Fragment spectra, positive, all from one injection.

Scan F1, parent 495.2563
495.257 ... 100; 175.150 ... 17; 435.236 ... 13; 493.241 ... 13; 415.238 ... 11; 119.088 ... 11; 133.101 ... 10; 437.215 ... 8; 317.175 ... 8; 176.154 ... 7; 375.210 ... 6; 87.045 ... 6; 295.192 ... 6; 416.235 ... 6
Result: Ion formula probably C24H40NaO9+. A better scan would help confirm this. Retention time: 5.3 min.

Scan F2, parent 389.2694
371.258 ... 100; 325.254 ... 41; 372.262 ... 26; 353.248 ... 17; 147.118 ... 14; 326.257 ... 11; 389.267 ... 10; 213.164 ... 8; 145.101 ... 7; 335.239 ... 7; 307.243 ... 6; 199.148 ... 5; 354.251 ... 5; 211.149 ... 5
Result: Tentatively 3,12-Diketocholanic acid, CC(CCC(=O)O)C1CCC2C3CCC4CC(=O)CCC4(C)C3CC(=O)C12C or a related isomer (C24H36O4, [M+H]+). Class: Steroids and steroid derivatives. Confidence 0.51. Retention time: 5.1 min.
Fragment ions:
- 389.267 C24H37O4+ (precursor)
- 371.258 C24H35O3+ (loss of H2O)
- 353.248 C24H33O2+ (loss of 2 H2O)
- 213.164 C16H21+
- 199.148 C15H19+
- 145.101 C11H13+
Chance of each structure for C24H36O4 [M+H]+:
- 3,12-Diketocholanic acid, CC(CCC(=O)O)C1CCC2C3CCC4CC(=O)CCC4(C)C3CC(=O)C12C: 32%
- 7,12-Dioxo-5beta-cholan-24-oic acid, CC(CCC(=O)O)C1CCC2C3C(=O)CC4CCCCC4(C)C3CC(=O)C12C: 5%
- other: 63%

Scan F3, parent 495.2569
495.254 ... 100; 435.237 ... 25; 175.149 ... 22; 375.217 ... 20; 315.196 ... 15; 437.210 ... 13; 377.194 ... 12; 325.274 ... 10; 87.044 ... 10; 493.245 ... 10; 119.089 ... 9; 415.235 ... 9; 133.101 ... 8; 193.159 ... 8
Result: Ion formula probably C24H40NaO9+. Confidence 0.68. Retention time: 5.3 min.
Fragment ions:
- 495.254 C24H40NaO9+ (precursor)
- 375.217 C22H31O5+
- 325.274 C20H37O3+
- 193.159 C13H21O+
- 175.149 C13H19+
- 87.044 C4H7O2+

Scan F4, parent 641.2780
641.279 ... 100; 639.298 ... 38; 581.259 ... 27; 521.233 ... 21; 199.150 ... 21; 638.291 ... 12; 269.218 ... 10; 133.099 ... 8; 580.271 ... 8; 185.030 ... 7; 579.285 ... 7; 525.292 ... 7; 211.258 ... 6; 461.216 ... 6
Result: Ion formula probably C29H46NaO14+. A better scan would help confirm this. Retention time: 5.2 min.

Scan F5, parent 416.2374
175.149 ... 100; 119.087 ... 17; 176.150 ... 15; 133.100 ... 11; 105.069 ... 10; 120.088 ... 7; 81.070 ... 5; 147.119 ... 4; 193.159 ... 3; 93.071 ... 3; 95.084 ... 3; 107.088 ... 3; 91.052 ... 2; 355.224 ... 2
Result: [M+H]+ of C23H33N3O2S; best candidate, uncertain: Cc1cc(C(C)(C)C)cc(C)c1CN1CCN(c2ccc(S(N)(=O)=O)cc2)CC1. Confidence 0.53. Retention time: 5.4 min.
Fragment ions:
- 175.149 C13H19+
- 105.069 C8H9+
- 81.070 C6H9+
Chance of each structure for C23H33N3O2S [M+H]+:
- Cc1cc(C(C)(C)C)cc(C)c1CN1CCN(c2ccc(S(N)(=O)=O)cc2)CC1: 53%
- other: 47%

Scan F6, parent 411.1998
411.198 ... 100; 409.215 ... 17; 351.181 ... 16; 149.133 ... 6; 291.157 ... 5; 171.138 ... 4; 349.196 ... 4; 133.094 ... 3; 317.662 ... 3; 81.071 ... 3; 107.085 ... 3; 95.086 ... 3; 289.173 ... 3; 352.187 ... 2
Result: Ion formula probably C19H32NaO8+. Retention time: 5.1 min.

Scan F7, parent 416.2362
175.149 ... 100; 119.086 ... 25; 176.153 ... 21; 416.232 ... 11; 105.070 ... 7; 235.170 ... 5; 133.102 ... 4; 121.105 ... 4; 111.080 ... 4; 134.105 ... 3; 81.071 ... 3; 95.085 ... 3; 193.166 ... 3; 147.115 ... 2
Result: Ion formula probably C23H34N3O2S+. A better scan would help confirm this. Retention time: 5.4 min.

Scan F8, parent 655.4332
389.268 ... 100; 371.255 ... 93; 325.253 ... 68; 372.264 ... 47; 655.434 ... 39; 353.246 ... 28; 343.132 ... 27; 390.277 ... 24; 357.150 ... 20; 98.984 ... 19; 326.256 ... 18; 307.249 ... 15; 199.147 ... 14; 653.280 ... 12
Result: Formula candidates: C38H59N2O7+ 0.14. Retention time: 5.1 min.

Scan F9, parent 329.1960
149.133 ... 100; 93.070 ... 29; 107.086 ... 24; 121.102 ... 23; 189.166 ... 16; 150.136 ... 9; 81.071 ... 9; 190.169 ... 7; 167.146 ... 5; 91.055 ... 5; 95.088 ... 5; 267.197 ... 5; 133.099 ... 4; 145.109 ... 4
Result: Likely formula C17H28O6 ([M+H]+, ion C17H29O6+). A better scan would help confirm this. Confidence 0.88. Retention time: 5.2 min.
Fragment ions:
- 149.133 C11H17+
- 121.102 C9H13+
- 107.086 C8H11+
- 93.070 C7H9+
- 91.055 C7H7+

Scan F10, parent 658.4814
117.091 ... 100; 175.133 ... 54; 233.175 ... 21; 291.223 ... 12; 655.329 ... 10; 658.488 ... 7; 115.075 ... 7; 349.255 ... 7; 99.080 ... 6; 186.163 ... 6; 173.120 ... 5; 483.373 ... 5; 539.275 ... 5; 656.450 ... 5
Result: Small ions: 117.091 C6H13O2+, 99.080 C6H11O+. Retention time: 5.3 min.

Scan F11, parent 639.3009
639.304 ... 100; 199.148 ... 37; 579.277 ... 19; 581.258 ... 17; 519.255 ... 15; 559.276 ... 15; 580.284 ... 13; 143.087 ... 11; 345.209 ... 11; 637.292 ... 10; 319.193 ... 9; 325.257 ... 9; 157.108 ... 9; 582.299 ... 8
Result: Losses from the precursor: C2H4O2 to 579.277. Small ions: 157.108 C6H13N4O+. Retention time: 5.3 min.

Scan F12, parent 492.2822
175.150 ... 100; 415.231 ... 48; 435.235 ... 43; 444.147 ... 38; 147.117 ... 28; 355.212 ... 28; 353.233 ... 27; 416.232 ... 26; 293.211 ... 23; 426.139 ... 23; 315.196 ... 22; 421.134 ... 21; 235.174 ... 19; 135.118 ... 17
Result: The ion is C23H42NO10+. A better scan would help confirm this. Some main peaks are unassigned, so the spectrum may be mixed. Retention time: 5.3 min.

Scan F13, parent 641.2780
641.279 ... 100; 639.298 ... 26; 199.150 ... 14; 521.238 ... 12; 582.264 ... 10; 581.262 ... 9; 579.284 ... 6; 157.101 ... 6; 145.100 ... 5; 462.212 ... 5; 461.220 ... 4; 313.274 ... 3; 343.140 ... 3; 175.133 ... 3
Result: Ion formula probably C29H46NaO14+. Retention time: 5.2 min.

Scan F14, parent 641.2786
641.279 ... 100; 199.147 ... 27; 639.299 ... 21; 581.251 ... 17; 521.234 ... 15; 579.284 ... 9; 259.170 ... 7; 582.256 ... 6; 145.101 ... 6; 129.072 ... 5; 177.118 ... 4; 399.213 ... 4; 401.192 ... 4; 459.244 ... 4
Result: Ion formula probably C29H46NaO14+. A better scan would help confirm this. Retention time: 5.3 min.

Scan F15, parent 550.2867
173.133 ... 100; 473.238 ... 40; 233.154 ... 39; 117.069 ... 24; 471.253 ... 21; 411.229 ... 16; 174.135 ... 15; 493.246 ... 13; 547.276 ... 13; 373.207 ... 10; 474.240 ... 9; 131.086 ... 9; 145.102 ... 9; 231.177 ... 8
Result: Ion formula probably C25H44NO12+. A better scan would help confirm this. Confidence 0.87. Retention time: 5.1 min.
Fragment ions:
- 473.238 C23H37O10+ (loss of C2H7NO2)
- 373.207 C15H33O10+
- 233.154 C15H21O2+
- 173.133 C13H17+
- 145.102 C11H13+
- 131.086 C10H11+
- 117.069 C9H9+

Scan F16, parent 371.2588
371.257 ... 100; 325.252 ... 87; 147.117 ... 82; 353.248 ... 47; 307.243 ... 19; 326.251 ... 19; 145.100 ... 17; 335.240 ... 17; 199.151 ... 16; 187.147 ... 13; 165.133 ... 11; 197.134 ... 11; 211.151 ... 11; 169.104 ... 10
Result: The ion is C24H35O3+. A better scan would help confirm this. Confidence 0.98. Retention time: 5.1 min.
Fragment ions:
- 371.257 C24H35O3+ (precursor)
- 353.248 C24H33O2+ (loss of H2O)
- 325.252 C23H33O+ (loss of CH2O2)
- 307.243 C23H31+ (loss of CH2O2 + H2O)
- 147.117 C11H15+

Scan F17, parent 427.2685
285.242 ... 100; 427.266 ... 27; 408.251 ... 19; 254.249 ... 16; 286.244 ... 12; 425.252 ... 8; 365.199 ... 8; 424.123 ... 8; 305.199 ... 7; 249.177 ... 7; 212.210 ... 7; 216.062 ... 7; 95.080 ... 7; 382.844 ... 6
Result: Formula candidates: C23H39O7+ 0.15. Retention time: 5.3 min.

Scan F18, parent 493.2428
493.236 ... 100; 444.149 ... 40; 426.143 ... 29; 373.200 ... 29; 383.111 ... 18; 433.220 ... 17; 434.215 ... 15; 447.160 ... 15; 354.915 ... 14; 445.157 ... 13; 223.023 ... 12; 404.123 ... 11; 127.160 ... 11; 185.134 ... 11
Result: Losses from the precursor: C2H4O2 to 433.220. Retention time: 5.2 min.

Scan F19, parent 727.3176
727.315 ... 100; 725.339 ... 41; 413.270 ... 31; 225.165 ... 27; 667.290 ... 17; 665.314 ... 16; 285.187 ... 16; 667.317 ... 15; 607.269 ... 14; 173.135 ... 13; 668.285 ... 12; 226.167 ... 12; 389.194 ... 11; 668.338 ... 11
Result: Ion formula probably C33H52NaO16+. A better scan would help confirm this. Retention time: 5.4 min.

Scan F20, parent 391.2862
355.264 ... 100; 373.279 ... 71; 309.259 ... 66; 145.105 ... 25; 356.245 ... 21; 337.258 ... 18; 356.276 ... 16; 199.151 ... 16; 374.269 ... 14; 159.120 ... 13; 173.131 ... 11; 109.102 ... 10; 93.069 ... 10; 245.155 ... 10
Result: The ion is C24H39O4+. Retention time: 5.1 min.

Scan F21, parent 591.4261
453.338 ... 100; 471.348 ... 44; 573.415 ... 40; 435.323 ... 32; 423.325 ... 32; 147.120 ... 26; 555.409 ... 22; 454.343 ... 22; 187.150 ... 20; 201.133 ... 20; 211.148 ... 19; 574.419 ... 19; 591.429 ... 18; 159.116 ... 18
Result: Likely formula C35H58O7 ([M+H]+, ion C35H59O7+). Retention time: 5.4 min.

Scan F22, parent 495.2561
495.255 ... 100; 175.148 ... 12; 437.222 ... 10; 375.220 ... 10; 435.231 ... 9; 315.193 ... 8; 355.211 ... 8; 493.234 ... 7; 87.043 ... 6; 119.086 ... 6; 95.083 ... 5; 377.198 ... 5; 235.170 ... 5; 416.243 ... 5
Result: Ion formula probably C24H40NaO9+. A better scan would help confirm this. Retention time: 5.3 min.

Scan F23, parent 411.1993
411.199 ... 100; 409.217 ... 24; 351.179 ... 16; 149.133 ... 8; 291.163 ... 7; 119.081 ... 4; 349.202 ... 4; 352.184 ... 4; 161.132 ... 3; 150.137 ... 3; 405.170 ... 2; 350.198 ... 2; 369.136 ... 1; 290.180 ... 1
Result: The ion is C19H32NaO8+. A better scan would help confirm this. Retention time: 5.2 min.

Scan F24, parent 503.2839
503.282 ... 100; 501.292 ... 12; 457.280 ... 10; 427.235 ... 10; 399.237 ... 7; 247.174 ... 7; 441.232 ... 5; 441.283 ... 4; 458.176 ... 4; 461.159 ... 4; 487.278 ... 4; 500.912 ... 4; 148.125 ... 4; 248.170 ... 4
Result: No annotation. Retention time: 5.3 min.

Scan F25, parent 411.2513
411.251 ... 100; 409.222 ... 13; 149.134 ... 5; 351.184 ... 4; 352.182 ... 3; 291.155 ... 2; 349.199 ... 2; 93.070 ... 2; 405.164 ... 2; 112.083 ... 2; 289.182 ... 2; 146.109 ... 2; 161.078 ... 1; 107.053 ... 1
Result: Ion formula probably C24H36NaO4+. A better scan would help confirm this. Retention time: 5.1 min.

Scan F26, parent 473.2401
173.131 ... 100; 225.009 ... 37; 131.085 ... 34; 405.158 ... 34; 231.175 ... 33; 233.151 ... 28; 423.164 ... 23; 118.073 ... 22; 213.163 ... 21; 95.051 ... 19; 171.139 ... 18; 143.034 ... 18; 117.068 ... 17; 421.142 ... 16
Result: Ion formula probably C23H37O10+. A better scan would help confirm this. Retention time: 5.1 min.

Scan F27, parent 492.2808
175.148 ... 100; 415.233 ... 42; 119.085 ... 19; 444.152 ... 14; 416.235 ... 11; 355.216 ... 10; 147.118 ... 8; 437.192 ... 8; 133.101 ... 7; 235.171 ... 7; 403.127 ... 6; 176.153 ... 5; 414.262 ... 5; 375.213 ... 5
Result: Likely formula C23H38O10 ([M+NH4]+, ion C23H42NO10+). A better scan would help confirm this. Confidence 0.87. Retention time: 5.4 min.
Fragment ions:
- 415.233 C21H35O8+ (loss of C2H7NO2)
- 175.148 C13H19+
- 147.118 C11H15+
- 119.085 C9H11+

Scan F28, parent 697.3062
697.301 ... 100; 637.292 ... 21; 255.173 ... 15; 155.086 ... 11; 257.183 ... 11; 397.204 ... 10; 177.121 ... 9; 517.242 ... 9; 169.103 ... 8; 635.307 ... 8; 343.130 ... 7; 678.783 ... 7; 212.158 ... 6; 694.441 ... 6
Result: Ion formula probably C32H50NaO15+. A better scan would help confirm this. Retention time: 5.2 min.

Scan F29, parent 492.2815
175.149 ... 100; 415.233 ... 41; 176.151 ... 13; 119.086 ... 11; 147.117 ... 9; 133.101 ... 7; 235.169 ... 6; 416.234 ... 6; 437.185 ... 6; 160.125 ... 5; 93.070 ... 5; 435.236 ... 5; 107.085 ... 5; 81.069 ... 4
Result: Likely formula C23H38O10 ([M+NH4]+, ion C23H42NO10+). A better scan would help confirm this. Confidence 0.87. Retention time: 5.4 min.
Fragment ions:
- 415.233 C21H35O8+ (loss of C2H7NO2)
- 235.169 C15H23O2+
- 175.149 C13H19+
- 147.117 C11H15+
- 107.085 C8H11+
- 93.070 C7H9+
- 81.069 C6H9+

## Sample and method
Sample origin: Homo sapiens
MS platform: maXis impact HD
Study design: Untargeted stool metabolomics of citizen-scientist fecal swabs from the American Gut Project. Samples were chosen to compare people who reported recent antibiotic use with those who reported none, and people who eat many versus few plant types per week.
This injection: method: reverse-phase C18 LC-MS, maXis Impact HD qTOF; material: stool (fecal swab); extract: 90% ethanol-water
Project: American Gut Phase 1 - Metabolomics
Keywords: human, stool, fecal, metabolome
